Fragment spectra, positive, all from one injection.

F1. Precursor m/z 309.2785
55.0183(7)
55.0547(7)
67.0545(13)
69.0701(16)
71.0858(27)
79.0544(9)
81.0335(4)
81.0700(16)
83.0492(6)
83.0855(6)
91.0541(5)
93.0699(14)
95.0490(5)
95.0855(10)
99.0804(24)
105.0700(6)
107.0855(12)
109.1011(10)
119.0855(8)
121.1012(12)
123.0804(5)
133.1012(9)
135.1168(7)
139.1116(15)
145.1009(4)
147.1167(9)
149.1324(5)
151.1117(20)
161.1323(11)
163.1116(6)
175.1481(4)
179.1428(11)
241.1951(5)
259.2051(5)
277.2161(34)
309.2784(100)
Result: Ion formula C20H37O2+; adduct and structure open. Confidence 1.00. Retention 7.6 min.
Peaks: 55.0183 C3H3O+ | 55.0547 C4H7+ | 67.0545 C5H7+ | 69.0701 C5H9+ | 71.0858 C5H11+ | 79.0544 C6H7+ | 81.0335 C5H5O+ | 81.0700 C6H9+ | 83.0492 C5H7O+ | 83.0855 C6H11+ | 91.0541 C7H7+ | 93.0699 C7H9+ | 95.0490 C6H7O+ | 95.0855 C7H11+ | 99.0804 C6H11O+ | 105.0700 C8H9+ | 107.0855 C8H11+ | 109.1011 C8H13+ | 119.0855 C9H11+ (loss of C11H26O2) | 121.1012 C9H13+ (loss of C11H24O2) | 123.0804 C8H11O+ (loss of C12H26O) | 133.1012 C10H13+ (loss of C10H24O2) | 135.1168 C10H15+ (loss of C10H22O2) | 139.1116 C9H15O+ (loss of C11H22O) | 145.1009 C11H13+ (loss of C9H24O2) | 147.1167 C11H15+ (loss of C9H22O2) | 149.1324 C11H17+ (loss of C9H20O2) | 151.1117 C10H15O+ (loss of C10H22O) | 161.1323 C12H17+ (loss of C8H20O2) | 163.1116 C11H15O+ (loss of C9H22O) | 179.1428 C12H19O+ (loss of C8H18O) | 309.2784 precursor

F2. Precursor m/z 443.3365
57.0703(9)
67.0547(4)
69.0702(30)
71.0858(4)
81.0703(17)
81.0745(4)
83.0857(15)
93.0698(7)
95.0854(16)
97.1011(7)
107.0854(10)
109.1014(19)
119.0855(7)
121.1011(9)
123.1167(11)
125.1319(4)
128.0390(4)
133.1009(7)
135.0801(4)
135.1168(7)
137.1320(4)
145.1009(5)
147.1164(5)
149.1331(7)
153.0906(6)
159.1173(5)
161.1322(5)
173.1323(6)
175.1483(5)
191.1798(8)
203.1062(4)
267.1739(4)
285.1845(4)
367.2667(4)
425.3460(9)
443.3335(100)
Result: Ranked ion formulas (unconfirmed): C25H47O6+ (score 0.77, explains 86%). If right, neutral C25H46O6, [M+H]+. If C25H47O6+: peaks explained: 203.1062 C13H15O2+, 191.1798 C14H23+, 175.1483 C13H19+, 173.1323 C13H17+, 161.1322 C12H17+, 159.1173 C12H15+, 153.0906 C9H13O2+, 149.1331 C11H17+, 147.1164 C11H15+, 145.1009 C11H13+, 137.1320 C10H17+, 135.1168 C10H15+, 135.0801 C9H11O+, 133.1009 C10H13+, 125.1319 C9H17+, 123.1167 C9H15+, 121.1011 C9H13+, 119.0855 C9H11+, 109.1014 C8H13+, 107.0854 C8H11+, 97.1011 C7H13+, 95.0854 C7H11+, 93.0698 C7H9+, 83.0857 C6H11+, 81.0703 C6H9+, 71.0858 C5H11+, 69.0702 C5H9+, 67.0547 C5H7+, 57.0703 C4H9+. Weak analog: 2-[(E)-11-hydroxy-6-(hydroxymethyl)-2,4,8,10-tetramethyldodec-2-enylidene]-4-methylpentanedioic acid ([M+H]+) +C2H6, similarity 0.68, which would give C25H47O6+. Retention 7.5 min.

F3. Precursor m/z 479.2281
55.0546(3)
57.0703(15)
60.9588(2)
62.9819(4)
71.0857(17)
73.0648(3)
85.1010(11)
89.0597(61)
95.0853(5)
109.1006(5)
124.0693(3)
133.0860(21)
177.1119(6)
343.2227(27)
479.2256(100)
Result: Low-mass fragments fit 133.0860 C6H13O3+, 95.0853 C7H11+, 89.0597 C4H9O2+, 85.1010 C6H13+, 73.0648 C4H9O+, 71.0857 C5H11+, 57.0703 C4H9+. Possible markers: 133.0860 (polyethylene glycol unit), 89.0597 (polyethylene glycol unit). Retention 7.4 min.

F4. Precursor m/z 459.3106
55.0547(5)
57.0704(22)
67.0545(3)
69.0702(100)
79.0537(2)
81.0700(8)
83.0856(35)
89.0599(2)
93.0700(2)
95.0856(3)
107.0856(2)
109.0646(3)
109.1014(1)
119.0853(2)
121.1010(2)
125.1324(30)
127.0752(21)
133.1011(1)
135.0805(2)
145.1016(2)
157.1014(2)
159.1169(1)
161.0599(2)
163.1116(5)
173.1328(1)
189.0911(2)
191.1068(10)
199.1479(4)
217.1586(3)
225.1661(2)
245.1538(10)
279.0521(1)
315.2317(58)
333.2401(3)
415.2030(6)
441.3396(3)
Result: Tentatively Chaxine B, CC(C)C(C)C=CC(C)C1CCC2C(=CC(=O)OC3(C)CCC(O)CC3=O)C(=O)CCC21C or a related isomer (C28H42O5, [M+H]+). Confidence 0.52. Retention 7.4 min.
Possible structures for C28H42O5 [M+H]+ (probability): Chaxine B, CC(C)C(C)C=CC(C)C1CCC2C(=CC(=O)OC3(C)CCC(O)CC3=O)C(=O)CCC21C, p=38% | CC(C)C(C)C=CC(C)C1CCC2C(=CC(=O)OC3CCC(C)(O)C(=O)C3)C(=O)CCC21C, p=22% | none of these, p=40%
Peaks: 55.0547 C4H7+ | 57.0704 C4H9+ | 69.0702 C5H9+ | 81.0700 C6H9+ | 83.0856 C6H11+ | 125.1324 C9H17+ | 127.0752 C7H11O2+ | 163.1116 C11H15O+ | 191.1068 C12H15O2+ | 199.1479 C15H19+ | 245.1538 C16H21O2+ | 315.2317 C21H31O2+ (loss of C7H12O3)

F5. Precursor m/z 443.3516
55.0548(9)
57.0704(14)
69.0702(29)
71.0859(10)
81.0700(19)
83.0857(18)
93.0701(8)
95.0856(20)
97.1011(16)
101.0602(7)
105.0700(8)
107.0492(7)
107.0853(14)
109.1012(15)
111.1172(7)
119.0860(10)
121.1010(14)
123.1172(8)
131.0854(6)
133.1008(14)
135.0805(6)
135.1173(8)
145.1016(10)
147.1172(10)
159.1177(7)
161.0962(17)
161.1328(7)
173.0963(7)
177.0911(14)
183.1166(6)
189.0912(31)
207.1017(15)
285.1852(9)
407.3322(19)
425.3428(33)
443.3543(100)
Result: Ion C29H47O3+, likely [M+H]+ of C29H46O3; structure open. Confidence 0.78. Retention 7.7 min.
Peaks: 55.0548 C4H7+ | 57.0704 C4H9+ | 69.0702 C5H9+ | 71.0859 C5H11+ | 81.0700 C6H9+ | 83.0857 C6H11+ | 93.0701 C7H9+ | 95.0856 C7H11+ | 97.1011 C7H13+ | 101.0602 C5H9O2+ | 105.0700 C8H9+ | 107.0492 C7H7O+ | 107.0853 C8H11+ | 109.1012 C8H13+ | 111.1172 C8H15+ | 119.0860 C9H11+ | 121.1010 C9H13+ | 123.1172 C9H15+ | 131.0854 C10H11+ | 133.1008 C10H13+ | 135.0805 C9H11O+ | 135.1173 C10H15+ | 145.1016 C11H13+ | 147.1172 C11H15+ | 159.1177 C12H15+ | 161.0962 C11H13O+ | 161.1328 C12H17+ | 173.0963 C12H13O+ | 177.0911 C11H13O2+ | 183.1166 C14H15+ | 189.0912 C12H13O2+ | 207.1017 C12H15O3+ | 285.1852 C19H25O2+ (loss of C10H22O) | 443.3543 precursor

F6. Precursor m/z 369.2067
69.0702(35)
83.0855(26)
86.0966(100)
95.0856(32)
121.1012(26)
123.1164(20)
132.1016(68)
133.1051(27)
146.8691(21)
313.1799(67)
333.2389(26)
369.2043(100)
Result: Low-mass fragments fit 132.1016 C6H14NO2+, 123.1164 C9H15+, 121.1012 C9H13+, 95.0856 C7H11+, 86.0966 C5H12N+, 83.0855 C6H11+, 69.0702 C5H9+. Possible markers: 86.0966 (leucine or isoleucine immonium). Retention 7.7 min.

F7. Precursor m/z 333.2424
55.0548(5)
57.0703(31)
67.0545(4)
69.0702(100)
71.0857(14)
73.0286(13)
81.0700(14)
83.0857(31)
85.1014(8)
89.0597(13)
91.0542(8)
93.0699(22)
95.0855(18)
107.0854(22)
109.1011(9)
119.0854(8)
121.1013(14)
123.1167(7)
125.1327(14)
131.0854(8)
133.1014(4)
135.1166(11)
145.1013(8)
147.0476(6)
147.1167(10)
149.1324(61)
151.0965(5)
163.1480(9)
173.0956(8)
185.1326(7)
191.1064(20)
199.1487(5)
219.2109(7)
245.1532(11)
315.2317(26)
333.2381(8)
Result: Ion C21H33O3+, likely [M+H]+ of C21H32O3; structure open. Confidence 0.81. Retention 7.5 min.
Possible structures for C21H32O3 [M+H]+ (probability): Demethylincisterol A3, CC(C)C(C)C=CC(C)C1CCC2C3=CC(=O)OC3(O)CCC21C, p=33% | Camphosterol A, CC(C=CC(C)C1CCC2C3=CC(=O)OC3CCC21C)C(C)CO, p=12% | Fusariumin C, CCC(C)C(C)C=CC(C)C1CCC2=C(C(=O)O)C(=O)CCC21C, p=5% | Fusosteride A, CC(C)C(C)C=CC(C)C1CCC2=C(CC(=O)O)C(=O)CCC21C, p=5% | none of these, p=45%
Peaks: 55.0548 C4H7+ | 57.0703 C4H9+ | 67.0545 C5H7+ | 69.0702 C5H9+ | 71.0857 C5H11+ | 73.0286 C3H5O2+ | 81.0700 C6H9+ | 83.0857 C6H11+ | 85.1014 C6H13+ | 91.0542 C7H7+ | 93.0699 C7H9+ | 95.0855 C7H11+ | 107.0854 C8H11+ | 109.1011 C8H13+ | 119.0854 C9H11+ | 121.1013 C9H13+ | 123.1167 C9H15+ | 125.1327 C9H17+ | 131.0854 C10H11+ | 133.1014 C10H13+ | 135.1166 C10H15+ (loss of C11H18O3) | 145.1013 C11H13+ (loss of C10H20O3) | 147.1167 C11H15+ (loss of C10H18O3) | 149.1324 C11H17+ (loss of C10H16O3) | 163.1480 C12H19+ (loss of C9H14O3) | 173.0956 C12H13O+ (loss of C9H20O2) | 185.1326 C14H17+ (loss of C7H16O3) | 191.1064 C12H15O2+ (loss of C9H18O) | 199.1487 C15H19+ (loss of C6H14O3) | 219.2109 C16H27+ (loss of C5H6O3) | 245.1532 C16H21O2+ (loss of C5H12O) | 315.2317 C21H31O2+ (loss of H2O)

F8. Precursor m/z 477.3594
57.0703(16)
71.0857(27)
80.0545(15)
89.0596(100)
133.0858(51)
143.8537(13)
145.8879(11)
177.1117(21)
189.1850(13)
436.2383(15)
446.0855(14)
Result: Low-mass fragments fit 133.0858 C6H13O3+, 89.0596 C4H9O2+, 71.0857 C5H11+, 57.0703 C4H9+. Possible markers: 133.0858 (polyethylene glycol unit), 89.0596 (polyethylene glycol unit). Retention 7.7 min.

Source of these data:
Source given for the study: environmental samples
MS platform: Q Exactive
Study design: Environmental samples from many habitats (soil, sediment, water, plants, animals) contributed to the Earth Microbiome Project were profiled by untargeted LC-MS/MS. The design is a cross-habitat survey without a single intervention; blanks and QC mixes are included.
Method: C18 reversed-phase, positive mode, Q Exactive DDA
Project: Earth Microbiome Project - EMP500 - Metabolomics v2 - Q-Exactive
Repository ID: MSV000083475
